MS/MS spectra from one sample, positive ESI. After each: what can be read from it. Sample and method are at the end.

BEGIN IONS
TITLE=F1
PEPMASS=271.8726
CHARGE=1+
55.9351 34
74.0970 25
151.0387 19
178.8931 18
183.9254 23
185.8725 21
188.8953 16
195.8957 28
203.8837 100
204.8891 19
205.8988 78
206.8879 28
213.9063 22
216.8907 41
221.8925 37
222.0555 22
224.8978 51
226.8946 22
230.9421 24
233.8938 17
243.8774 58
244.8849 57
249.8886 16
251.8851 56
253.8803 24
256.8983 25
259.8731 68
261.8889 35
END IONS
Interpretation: Likely inorganic or metal-containing ion. Elutes at 14.3 min.

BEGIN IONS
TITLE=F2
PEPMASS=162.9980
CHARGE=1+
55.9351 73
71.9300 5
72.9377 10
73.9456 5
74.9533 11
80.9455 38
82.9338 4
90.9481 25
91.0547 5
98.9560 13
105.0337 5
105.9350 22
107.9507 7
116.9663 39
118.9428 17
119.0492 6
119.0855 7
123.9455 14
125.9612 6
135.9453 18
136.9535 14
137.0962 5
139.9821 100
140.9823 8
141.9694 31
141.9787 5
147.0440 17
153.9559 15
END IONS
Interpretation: Likely inorganic or metal-containing ion. Elutes at 14.2 min.

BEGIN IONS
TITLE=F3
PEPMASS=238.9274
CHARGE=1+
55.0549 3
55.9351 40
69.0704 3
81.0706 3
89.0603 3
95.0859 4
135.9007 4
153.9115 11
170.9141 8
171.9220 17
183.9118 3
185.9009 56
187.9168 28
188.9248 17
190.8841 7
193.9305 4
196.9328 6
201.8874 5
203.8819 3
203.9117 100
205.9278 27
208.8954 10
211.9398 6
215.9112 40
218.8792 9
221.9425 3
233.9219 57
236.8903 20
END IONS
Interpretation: Likely inorganic or metal-containing ion. Elutes at 14.2 min.

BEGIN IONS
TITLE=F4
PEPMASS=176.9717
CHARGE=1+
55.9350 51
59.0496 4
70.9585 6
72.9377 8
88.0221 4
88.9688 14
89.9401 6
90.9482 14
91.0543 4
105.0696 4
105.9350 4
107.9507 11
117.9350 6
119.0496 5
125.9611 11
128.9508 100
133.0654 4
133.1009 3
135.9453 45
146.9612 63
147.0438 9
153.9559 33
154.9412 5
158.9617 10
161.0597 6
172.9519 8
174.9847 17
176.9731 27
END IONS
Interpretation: Likely inorganic or metal-containing ion. Elutes at 14.3 min.

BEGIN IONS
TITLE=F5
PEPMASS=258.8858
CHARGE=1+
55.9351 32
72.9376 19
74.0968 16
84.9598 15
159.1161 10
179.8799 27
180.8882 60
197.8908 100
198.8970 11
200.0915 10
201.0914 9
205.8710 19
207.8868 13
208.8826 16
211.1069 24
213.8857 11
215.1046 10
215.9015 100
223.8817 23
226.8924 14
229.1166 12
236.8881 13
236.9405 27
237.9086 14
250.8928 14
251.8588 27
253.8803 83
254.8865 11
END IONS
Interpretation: Likely inorganic or metal-containing ion. Elutes at 14.3 min.

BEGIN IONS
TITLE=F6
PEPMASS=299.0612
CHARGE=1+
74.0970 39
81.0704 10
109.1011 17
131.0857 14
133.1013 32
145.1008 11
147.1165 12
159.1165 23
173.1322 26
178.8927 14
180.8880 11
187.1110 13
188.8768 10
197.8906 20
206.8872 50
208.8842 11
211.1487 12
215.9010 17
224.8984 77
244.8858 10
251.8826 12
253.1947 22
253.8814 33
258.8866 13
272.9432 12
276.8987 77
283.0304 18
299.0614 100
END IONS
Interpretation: Likely metal adduct ion. A better scan would help confirm this. Elutes at 14.3 min.

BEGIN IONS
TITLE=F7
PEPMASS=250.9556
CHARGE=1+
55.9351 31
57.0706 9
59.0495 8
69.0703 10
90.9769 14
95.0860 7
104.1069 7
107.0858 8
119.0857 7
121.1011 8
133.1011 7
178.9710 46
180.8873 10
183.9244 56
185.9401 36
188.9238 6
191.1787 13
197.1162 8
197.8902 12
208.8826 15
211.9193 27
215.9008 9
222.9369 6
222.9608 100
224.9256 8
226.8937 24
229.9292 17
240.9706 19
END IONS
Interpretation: Likely inorganic or metal-containing ion. Elutes at 14.3 min.

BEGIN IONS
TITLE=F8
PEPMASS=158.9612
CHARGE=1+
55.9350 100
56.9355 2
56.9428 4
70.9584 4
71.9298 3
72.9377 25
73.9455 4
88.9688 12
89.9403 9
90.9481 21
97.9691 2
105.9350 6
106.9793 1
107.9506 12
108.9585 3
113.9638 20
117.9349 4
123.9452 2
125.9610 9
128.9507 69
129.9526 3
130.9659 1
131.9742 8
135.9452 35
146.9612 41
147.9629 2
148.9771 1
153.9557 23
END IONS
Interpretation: Likely inorganic or metal-containing ion. Elutes at 14.2 min.

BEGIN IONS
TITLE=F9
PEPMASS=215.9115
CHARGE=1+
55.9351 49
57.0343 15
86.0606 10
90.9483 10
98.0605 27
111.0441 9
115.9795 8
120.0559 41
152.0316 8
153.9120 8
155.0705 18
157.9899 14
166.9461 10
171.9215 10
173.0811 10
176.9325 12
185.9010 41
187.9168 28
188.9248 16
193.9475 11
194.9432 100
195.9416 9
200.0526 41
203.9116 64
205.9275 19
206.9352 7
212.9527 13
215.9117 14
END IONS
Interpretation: Likely inorganic or metal-containing ion. Elutes at 14.3 min.

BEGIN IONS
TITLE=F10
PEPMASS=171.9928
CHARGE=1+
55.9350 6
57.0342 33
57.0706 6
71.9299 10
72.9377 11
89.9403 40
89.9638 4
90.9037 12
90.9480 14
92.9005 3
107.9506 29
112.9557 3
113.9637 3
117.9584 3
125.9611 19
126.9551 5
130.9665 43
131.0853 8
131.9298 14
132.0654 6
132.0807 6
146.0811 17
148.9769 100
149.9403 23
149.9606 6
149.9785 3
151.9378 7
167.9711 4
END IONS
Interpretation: Likely iron adduct ion: FeC4H8N2O2+. Elutes at 14.3 min.

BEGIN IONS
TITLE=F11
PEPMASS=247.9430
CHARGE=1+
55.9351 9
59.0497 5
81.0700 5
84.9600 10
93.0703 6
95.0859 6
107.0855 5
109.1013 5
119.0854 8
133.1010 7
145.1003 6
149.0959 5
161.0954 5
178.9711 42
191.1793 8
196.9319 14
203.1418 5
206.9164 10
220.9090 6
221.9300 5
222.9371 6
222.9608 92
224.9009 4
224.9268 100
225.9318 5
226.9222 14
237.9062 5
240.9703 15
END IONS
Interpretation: Likely inorganic or metal-containing ion. Elutes at 14.3 min.

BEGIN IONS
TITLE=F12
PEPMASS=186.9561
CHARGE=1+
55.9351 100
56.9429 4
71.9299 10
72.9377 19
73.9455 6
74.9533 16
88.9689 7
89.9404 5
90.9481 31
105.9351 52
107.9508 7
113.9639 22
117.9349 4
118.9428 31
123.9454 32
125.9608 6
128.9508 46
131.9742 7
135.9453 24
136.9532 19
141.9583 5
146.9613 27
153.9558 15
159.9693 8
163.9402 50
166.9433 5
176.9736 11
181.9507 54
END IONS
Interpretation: Likely inorganic or metal-containing ion. Elutes at 14.3 min.

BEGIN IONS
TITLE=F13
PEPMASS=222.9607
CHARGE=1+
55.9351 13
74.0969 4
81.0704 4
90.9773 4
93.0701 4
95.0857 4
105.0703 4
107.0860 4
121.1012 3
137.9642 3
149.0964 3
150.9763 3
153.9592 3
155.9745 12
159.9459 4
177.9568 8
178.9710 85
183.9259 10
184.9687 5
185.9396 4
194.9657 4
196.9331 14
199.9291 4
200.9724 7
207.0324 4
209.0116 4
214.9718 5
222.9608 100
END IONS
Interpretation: Likely inorganic or metal-containing ion. A better scan would help confirm this. Elutes at 14.3 min.

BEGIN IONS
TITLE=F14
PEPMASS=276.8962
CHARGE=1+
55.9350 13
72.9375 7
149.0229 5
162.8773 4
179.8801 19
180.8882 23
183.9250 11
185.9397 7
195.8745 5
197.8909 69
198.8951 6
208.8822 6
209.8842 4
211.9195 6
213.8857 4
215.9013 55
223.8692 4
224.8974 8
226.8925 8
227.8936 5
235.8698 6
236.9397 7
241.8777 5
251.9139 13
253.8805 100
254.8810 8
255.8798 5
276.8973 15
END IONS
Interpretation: Likely inorganic or metal-containing ion. Elutes at 14.3 min.

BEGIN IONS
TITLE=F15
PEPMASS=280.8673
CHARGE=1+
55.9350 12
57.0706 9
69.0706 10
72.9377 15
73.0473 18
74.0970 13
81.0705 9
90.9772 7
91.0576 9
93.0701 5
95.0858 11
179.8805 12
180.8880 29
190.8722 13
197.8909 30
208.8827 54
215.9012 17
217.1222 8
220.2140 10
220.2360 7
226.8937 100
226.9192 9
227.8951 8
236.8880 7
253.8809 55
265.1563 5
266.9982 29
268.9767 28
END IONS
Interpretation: Low-mass fragments fit 74.0970 C4H12N+. Formula: undetermined. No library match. Elutes at 14.3 min.

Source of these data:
Source given for the study: environmental samples
MS platform: Q Exactive HF
Preparation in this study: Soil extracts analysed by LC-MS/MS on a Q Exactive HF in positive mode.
Method: positive mode LC-MS/MS, Q Exactive HF
Setting: forest
Material: forest soil
Dataset: Tuebingen Forest Soil Meta-Metabolome
MassIVE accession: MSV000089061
